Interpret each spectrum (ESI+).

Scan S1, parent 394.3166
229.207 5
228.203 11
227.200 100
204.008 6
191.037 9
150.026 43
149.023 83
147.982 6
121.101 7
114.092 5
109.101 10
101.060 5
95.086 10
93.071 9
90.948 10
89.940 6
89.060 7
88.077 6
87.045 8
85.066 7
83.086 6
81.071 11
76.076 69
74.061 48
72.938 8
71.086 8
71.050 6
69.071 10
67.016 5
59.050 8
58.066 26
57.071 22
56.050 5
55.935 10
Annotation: By mass alone: 121.101 C9H13+, 114.092 C6H12NO+, 109.101 C8H13+, 95.086 C7H11+, 93.071 C7H9+, 89.060 C4H9O2+, 88.077 C4H10NO+, 87.045 C4H7O2+, 85.066 C5H9O+, 83.086 C6H11+, 81.071 C6H9+, 76.076 C3H10NO+, 74.061 C3H8NO+, 71.086 C5H11+, 71.050 C4H7O+, 69.071 C5H9+, 59.050 C3H7O+, 58.066 C3H8N+, 57.071 C4H9+, 56.050 C3H6N+. No confident formula. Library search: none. Eluted at 1728 s.

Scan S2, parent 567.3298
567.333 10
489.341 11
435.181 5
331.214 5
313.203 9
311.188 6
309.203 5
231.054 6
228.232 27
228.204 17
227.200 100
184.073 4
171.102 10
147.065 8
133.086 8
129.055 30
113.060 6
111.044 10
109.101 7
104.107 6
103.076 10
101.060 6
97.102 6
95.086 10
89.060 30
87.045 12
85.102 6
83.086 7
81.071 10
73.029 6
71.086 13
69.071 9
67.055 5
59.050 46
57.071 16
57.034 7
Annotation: By mass alone: 133.086 C6H13O3+, 129.055 C6H9O3+, 113.060 C6H9O2+, 111.044 C6H7O2+, 109.101 C8H13+, 104.107 C5H14NO+, 103.076 C5H11O2+, 101.060 C5H9O2+, 97.102 C7H13+, 95.086 C7H11+, 89.060 C4H9O2+, 87.045 C4H7O2+, 85.102 C6H13+, 83.086 C6H11+, 81.071 C6H9+, 73.029 C3H5O2+, 71.086 C5H11+, 69.071 C5H9+, 59.050 C3H7O+, 57.071 C4H9+. Possible markers: 89.060 (polyethylene glycol unit). No confident formula. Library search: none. Eluted at 1728 s.

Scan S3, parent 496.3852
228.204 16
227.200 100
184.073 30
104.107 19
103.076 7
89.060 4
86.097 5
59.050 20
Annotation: By mass alone: 104.107 C5H14NO+, 103.076 C5H11O2+, 59.050 C3H7O+. Possible markers: 104.107 (choline). No confident formula. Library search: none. Eluted at 1729 s.

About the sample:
Organism or sample type: Theonella swinhoei
MS platform: Q Exactive
Preparation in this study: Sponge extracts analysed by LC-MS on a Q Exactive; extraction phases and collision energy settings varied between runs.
Project: Theonella swinhoei (white chemotype)
